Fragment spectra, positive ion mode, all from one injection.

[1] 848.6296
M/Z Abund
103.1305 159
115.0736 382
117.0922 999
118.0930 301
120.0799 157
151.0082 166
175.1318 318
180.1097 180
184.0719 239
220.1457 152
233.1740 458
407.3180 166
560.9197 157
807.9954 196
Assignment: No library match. No confident formula. Small ions: 117.0922 C6H13O2+. Eluted at 404 s.

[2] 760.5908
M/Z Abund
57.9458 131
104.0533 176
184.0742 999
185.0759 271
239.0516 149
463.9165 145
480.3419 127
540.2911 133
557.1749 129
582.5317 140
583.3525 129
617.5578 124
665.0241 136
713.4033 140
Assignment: Composition C42H83NO8P+; not identified further. This scan alone may not settle the call. Eluted at 409 s.

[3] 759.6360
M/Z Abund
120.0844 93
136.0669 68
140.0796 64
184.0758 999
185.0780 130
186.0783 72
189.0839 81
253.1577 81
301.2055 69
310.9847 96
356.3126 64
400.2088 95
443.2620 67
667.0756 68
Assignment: Probably SM 38:1;O2, C43H87N2O6P, as [M+H]+. (p = 0.74). Eluted at 414 s.

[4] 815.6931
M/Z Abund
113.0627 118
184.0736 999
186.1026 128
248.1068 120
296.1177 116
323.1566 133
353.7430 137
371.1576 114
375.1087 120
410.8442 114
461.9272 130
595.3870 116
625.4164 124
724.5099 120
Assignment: Tentative composition C47H96N2O6P+. This scan alone may not settle the call. Eluted at 417 s.

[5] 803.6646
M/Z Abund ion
136.0598 125 C4H10NO4+
184.0339 114
184.0742 999
185.0853 125
308.0957 123
337.2650 112
362.9166 114
578.2354 141
625.1976 123
660.6628 116
666.6286 118
714.8896 116
725.2698 146
801.4097 112
Assignment: A weak lead: SM 40:0;O4, C45H93N2O8P, [M+H-H2O]+. (p = 0.57). Eluted at 420 s.

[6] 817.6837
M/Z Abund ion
86.0961 153 C5H12N+
135.1179 137 C10H15+
184.0731 999
184.1053 130
185.0710 153 C11H9N2O+
188.0822 118
201.0681 116 C9H14O3P+
229.1552 125 C11H21N2O3+
265.2543 135 C18H33O+
337.1889 137
474.2106 118
526.3768 123
531.0435 116
632.6909 123
Assignment: A weak lead: PC O-38:2, C46H90NO7P, [M+NH4]+. This scan alone may not settle the call. (p = 0.69). Eluted at 424 s.

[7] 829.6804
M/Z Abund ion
86.1016 125
95.0859 106 C7H11+
109.0990 91
126.0555 102 C6H8NO2+
144.8747 91
155.1153 92
184.0726 999
185.0737 105
204.0853 109
264.2741 97
283.0212 94
635.3584 108
687.6233 102
689.6669 97
Assignment: Tentative composition C47H94N2O7P+. (p = 0.79). Eluted at 433 s.

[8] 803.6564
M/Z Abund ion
184.0216 80
184.0730 999
185.0799 77 C9H13O4+
191.0982 98
220.0809 84
227.1733 84
263.2667 102
269.2152 75
461.2694 81
481.7363 96
548.9977 95
662.6031 90
753.2433 95
803.6622 226
Assignment: Tentative composition C45H92N2O7P+. Eluted at 439 s.

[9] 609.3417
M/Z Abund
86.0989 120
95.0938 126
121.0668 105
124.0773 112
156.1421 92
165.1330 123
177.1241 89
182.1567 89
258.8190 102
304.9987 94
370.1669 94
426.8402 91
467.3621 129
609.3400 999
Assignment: Tentative composition C34H50NaO8+. This ion alone may not settle the call. Eluted at 470 s.

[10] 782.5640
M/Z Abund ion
45.0112 124
86.0961 267 C5H12N+
115.0327 145
184.0739 999
185.0736 120
204.0868 133 C8H14NO5+
215.0555 130
406.9614 114
599.4928 145
664.4662 218 C38H67NO6P+
666.4684 122 C41H65NO4P+
723.4830 149
723.5366 226 C42H76O7P+ loss of C2H5NO
724.5361 122
Assignment: A weak lead: PC 36:4, C44H80NO8P, [M+H]+. This scan alone may not settle the call. (p = 0.68). Eluted at 480 s.

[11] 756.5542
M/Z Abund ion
160.0382 71
168.0667 105 C8H10NO3+
179.0550 79
184.0742 999
199.0072 73
204.0857 108 C8H14NO5+
274.0919 211
311.1317 67
366.1438 111
504.5191 86
514.4503 94
520.5034 137
697.5183 79 C40H74O7P+ loss of C2H5NO
699.5438 70
Assignment: Probably PC 34:3, C42H78NO8P, as [M+H]+. (p = 0.74). Eluted at 481 s.

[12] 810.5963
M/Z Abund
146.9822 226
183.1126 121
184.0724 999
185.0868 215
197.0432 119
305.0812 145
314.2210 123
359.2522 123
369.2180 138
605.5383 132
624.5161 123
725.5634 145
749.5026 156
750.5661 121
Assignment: A weak lead: PC 38:4, C46H84NO8P, [M+H]+. Eluted at 490 s.

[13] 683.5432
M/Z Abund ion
125.9999 96
177.9185 68
184.0745 117
261.1811 82
264.2774 71
323.9649 75
347.2604 77 C22H35O3+
351.2539 87 C21H35O4+
353.2674 999
354.2705 354
394.9848 73
413.2697 69
524.3447 78
681.4612 73
Assignment: Composition C38H76NaO8+; not identified further. This scan alone may not settle the call. (p = 0.91). Eluted at 505 s.

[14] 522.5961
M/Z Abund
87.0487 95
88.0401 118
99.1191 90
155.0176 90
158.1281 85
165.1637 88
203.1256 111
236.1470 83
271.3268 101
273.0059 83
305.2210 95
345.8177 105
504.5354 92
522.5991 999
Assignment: Tentative composition C36H76N+. This scan alone may not settle the call. Eluted at 518 s.

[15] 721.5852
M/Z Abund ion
86.1018 71
109.0971 65
146.9833 69 C4H4O4P+
184.0748 999
221.0467 70
239.2424 66
540.4664 113
542.4913 121 C36H64NO2+
551.4935 105 C30H68N2O4P+
580.5421 80
627.5321 110
664.4605 109
666.4748 79
719.5652 79
Assignment: Tentative composition C39H82N2O7P+. (p = 0.57). Eluted at 519 s.

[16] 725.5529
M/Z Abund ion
82.9420 148
131.0886 150
175.1506 135
184.0738 999
185.0782 214
280.2524 152
373.2748 132
401.2115 161 C20H34O6P+
542.4896 168
607.5457 141
651.3362 146
666.4717 141
668.4957 187
685.4377 214
Assignment: Tentative composition C41H78N2O6P+. This scan alone may not settle the call. (p = 0.65). Eluted at 531 s.

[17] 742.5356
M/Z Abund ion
95.0840 137
184.0729 776
204.0832 137
215.1693 135
267.2620 141
337.2730 210 C21H37O3+
395.3443 135
558.4863 143 C36H64NO3+
599.5021 216 C39H67O4+
600.5021 190 C38H66NO4+
601.5237 196 C39H69O4+
603.5295 289
605.5453 999
683.4824 194
Assignment: Tentative composition C41H77NO8P+. (p = 0.81). Eluted at 545 s.

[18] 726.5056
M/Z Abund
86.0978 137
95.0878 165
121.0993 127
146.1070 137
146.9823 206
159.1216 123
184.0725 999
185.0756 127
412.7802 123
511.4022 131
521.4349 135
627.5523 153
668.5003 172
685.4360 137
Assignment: Tentative composition C40H73NO8P+. Eluted at 548 s.

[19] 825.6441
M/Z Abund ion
108.8873 75
121.0993 143
125.0021 96
163.1462 74
165.1122 73 C7H17O4+
184.0731 999
185.0744 133
185.1086 69
264.2710 119
305.9822 77
306.0334 74
604.5891 73
689.6523 69
766.5712 90 C44H81NO7P+ loss of C3H9N
Assignment: Tentative composition C47H90N2O7P+. Eluted at 548 s.

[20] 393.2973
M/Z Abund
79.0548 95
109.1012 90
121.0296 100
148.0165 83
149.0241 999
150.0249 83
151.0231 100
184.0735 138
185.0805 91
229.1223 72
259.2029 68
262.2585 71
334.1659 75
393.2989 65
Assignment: Tentative composition C22H42NaO4+. This scan alone may not settle the call. Eluted at 587 s.

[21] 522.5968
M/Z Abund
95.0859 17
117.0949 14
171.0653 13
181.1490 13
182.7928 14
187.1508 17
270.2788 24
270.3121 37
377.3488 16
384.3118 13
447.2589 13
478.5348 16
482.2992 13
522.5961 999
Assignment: Tentative composition C36H76N+. Eluted at 591 s.

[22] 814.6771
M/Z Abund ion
86.1045 40
166.0689 41
184.0738 999
185.0763 104
252.2693 46 C17H34N+
264.2683 107 C18H34N+
265.2691 49
475.2618 37
604.6033 60 C40H78NO2+
616.6029 94
617.6069 47
618.6214 50 C41H80NO2+
634.6050 135
796.6635 41 C46H91N3O5P+ loss of H2O
Assignment: A weak lead: SM 41:3;O2, C46H89N2O6P, [M+NH4]+. (p = 0.57). Eluted at 594 s.

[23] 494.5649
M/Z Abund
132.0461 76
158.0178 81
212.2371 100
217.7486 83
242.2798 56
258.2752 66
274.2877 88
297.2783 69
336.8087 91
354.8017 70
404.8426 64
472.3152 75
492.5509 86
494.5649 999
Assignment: Tentative composition C34H72N+. Eluted at 595 s.

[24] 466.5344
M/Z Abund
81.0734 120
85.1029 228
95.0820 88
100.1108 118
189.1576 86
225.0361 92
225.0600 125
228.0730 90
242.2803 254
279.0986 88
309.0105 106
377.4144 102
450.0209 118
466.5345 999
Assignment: Tentative composition C32H68N+. Eluted at 595 s.

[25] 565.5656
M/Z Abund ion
255.1258 88
280.2426 82
281.2965 171 C18H37N2+
282.2780 999 C18H36NO+
283.2784 217
285.2923 85 C17H37N2O+
299.3052 128 C18H39N2O+
309.3208 177
310.3098 695 C20H40NO+
311.3138 231
311.3495 99
327.3337 111
329.1917 98
563.3790 125
Assignment: Tentative composition C36H73N2O2+. (p = 0.54). Eluted at 605 s.
Chance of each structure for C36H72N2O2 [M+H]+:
  N-[2-(hexadecanoylamino)ethyl]octadecanamide, CCCCCCCCCCCCCCCCCC(=O)NCCNC(=O)CCCCCCCCCCCCCCC 20%
  N-[4-(hexadecanoylamino)butyl]hexadecanamide, CCCCCCCCCCCCCCCC(=O)NCCCCNC(=O)CCCCCCCCCCCCCCC 5%
  other 75%

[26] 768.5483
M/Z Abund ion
107.0841 155
120.9710 209
124.9978 118
146.0039 133
164.0082 387
184.0735 999
185.0753 170
195.0043 124 C5H8O6P+
625.5250 185
626.5228 131 C37H73NO4P+
627.5340 139 C41H71O4+
628.5392 126 C37H75NO4P+
751.5045 120
768.5441 182
Assignment: Tentative composition C43H79NO8P+. This scan alone may not settle the call. (p = 0.58). Eluted at 609 s.

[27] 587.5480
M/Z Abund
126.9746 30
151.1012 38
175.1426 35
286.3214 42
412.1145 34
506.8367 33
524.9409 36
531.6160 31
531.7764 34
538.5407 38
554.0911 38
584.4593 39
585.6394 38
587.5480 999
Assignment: Tentative composition C36H72N2NaO2+. This ion alone may not settle the call. Eluted at 616 s.

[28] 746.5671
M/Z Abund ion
117.0687 116 C9H9+
119.0875 156
184.0731 999
185.0805 193 C9H13O4+
197.1191 121
203.1274 193 C10H19O4+
279.2692 291 C19H35O+
364.2603 246 C18H39NO4P+
385.2779 652
475.2839 156 C24H44O7P+
603.5400 181 C39H71O4+
605.5488 368 C39H73O4+
606.5568 500 C35H77NO4P+
664.9468 116
Assignment: Tentative composition C41H81NO8P+. Likely class: Glycerophospholipids. (p = 0.74). Eluted at 617 s.

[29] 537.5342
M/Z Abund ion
253.0387 40
257.8889 31
264.2655 46
281.2946 225 C18H37N2+
282.2794 999 C18H36NO+
283.2848 247
284.2889 72
299.3045 150 C18H39N2O+
300.3097 61
309.3322 30
310.3114 61 C20H40NO+
365.1660 60
499.2794 54
537.5306 46 C34H69N2O2+ (precursor)
Assignment: Tentatively N-[2-(hexadecanoylamino)ethyl]hexadecanamide, CCCCCCCCCCCCCCCC(=O)NCCNC(=O)CCCCCCCCCCCCCCC or a related isomer (C34H68N2O2, [M+H]+). (p = 0.63). Eluted at 623 s.
Chance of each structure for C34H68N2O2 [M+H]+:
  N-[2-(hexadecanoylamino)ethyl]hexadecanamide, CCCCCCCCCCCCCCCC(=O)NCCNC(=O)CCCCCCCCCCCCCCC 63%
  other 37%

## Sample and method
Acquired on: maXis
This injection: run type: blank
Study: CF Strains ASM Media
Tags: Cystic Fibrosis, isolates, pathogen
